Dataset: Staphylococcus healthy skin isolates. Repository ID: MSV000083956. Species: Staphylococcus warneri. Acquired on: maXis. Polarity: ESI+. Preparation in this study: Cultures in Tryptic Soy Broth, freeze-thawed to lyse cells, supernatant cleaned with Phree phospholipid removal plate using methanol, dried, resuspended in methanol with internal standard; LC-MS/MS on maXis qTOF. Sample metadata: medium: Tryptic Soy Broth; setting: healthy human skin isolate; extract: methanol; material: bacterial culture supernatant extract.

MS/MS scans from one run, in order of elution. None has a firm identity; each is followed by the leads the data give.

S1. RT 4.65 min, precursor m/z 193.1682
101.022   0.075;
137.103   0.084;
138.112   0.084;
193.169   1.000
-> Tentative composition C12H21N2+. A better scan would help confirm this.

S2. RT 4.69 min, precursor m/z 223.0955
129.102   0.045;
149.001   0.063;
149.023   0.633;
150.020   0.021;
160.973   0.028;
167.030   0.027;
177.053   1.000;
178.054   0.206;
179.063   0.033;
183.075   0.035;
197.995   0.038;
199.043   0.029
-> [M+H]+ of C12H14O4, probably Diethyl phthalate, CCOC(=O)c1ccccc1C(=O)OCC. A better scan would help confirm this.
Chance of each structure for C12H14O4 [M+H]+: 75% Diethyl phthalate, CCOC(=O)c1ccccc1C(=O)OCC | 6% 3,3-diethoxy-2-benzofuran-1-one, CCOC1(OCC)OC(=O)c2ccccc21 | 19% none of these
Assigned peaks: 149.023 C8H5O3+ | 177.053 C10H9O3+

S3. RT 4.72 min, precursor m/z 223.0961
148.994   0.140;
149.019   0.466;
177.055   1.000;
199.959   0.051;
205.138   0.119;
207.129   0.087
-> [M+H]+ of C12H14O4, probably Diethyl phthalate, CCOC(=O)c1ccccc1C(=O)OCC. A better scan would help confirm this.
Chance of each structure for C12H14O4 [M+H]+: 71% Diethyl phthalate, CCOC(=O)c1ccccc1C(=O)OCC | 5% 3,3-diethoxy-2-benzofuran-1-one, CCOC1(OCC)OC(=O)c2ccccc21 | 24% none of these
Assigned peaks: 177.055 C10H9O3+

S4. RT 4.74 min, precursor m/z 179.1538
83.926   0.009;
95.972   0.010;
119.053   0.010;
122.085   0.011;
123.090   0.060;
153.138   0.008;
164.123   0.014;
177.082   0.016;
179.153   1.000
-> Ion C11H19N2+, likely [M+H]+ of C11H18N2; structure open.
Chance of each structure for C11H18N2 [M+H]+: 20% Cc1cnc(C)c(CCC(C)C)n1 | 6% CC(C)Cc1cnc(C(C)C)cn1 | 3% 1-butan-2-yl-5-methyl-2,4-dimethylidenepyrimidine, C=C1NC(=C)N(C(C)CC)C=C1C | 71% none of these
Assigned peaks: 123.090 C7H11N2+ | 153.138 C9H17N2+ | 179.153 C11H19N2+ (precursor)

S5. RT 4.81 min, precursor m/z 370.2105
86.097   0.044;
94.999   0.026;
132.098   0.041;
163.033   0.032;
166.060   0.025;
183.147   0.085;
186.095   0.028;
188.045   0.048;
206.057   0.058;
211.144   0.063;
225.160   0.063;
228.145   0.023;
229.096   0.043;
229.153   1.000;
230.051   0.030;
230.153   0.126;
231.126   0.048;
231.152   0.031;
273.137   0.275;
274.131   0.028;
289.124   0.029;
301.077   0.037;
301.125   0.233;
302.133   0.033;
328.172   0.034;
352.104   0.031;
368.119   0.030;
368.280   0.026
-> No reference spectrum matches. Candidate ion formulas, none certain: C21H28N3O3+ (score 0.23, explains 66%).

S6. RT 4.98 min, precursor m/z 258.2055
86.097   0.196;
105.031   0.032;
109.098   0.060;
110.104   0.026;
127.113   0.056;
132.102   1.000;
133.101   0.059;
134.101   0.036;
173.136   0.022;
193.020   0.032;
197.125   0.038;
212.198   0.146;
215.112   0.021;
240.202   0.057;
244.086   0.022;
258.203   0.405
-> Ion C14H28NO3+, likely [M+H]+ of C14H27NO3; structure open. A better scan would help confirm this.
Assigned peaks: 86.097 C5H12N+ | 127.113 C8H15O+ | 132.102 C6H14NO2+ | 133.101 C10H13+ | 258.203 C14H28NO3+ (precursor)

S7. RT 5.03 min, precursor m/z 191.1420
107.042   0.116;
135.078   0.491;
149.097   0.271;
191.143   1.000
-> Ion formula C13H19O+; adduct and structure open. A better scan would help confirm this.

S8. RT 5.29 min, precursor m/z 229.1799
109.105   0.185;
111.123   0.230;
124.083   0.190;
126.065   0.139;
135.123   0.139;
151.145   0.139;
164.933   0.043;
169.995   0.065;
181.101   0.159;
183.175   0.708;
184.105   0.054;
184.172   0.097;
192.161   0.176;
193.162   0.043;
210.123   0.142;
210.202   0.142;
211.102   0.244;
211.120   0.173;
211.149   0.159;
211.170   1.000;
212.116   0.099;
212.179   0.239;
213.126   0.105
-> Tentative composition C13H25O3+.

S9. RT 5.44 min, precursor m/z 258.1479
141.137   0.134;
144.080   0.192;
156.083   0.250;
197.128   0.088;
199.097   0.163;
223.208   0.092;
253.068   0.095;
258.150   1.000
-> Tentative composition C16H20NO2+. A better scan would help confirm this.

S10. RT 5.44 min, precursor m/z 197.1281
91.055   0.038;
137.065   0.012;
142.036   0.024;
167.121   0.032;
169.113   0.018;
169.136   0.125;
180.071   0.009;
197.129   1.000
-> Tentative composition C10H17N2O2+. A better scan would help confirm this.

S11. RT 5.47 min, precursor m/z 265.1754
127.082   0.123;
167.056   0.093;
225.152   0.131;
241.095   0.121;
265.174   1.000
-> Tentative composition C14H26NaO3+. This ion alone may not settle the call.

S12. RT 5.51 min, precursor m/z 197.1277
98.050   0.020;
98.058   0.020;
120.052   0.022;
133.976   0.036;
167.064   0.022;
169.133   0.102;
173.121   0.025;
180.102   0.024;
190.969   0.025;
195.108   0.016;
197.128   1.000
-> Tentative composition C10H17N2O2+.

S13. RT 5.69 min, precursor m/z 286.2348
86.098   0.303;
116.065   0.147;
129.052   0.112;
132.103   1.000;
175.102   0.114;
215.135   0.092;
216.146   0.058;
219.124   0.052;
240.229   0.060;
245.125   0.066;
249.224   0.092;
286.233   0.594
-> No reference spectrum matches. Candidate ion formulas, none certain: C16H32NO3+ (score 0.56, explains 43%). Top candidate: [M+H]+ of C16H31NO3. If C16H32NO3+: assigned ions: 240.229 C15H30NO+, 132.103 C6H14NO2+, 86.098 C5H12N+.

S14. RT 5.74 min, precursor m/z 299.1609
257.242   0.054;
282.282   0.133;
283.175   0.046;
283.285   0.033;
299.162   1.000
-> Ion formula C17H24NaO3+; adduct and structure open. This ion alone may not settle the call.

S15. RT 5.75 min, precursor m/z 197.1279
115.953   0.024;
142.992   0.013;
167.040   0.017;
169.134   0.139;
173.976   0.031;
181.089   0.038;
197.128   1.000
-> Tentative composition C10H17N2O2+.
Assigned peaks: 169.134 C9H17N2O+ | 197.128 C10H17N2O2+ (precursor)
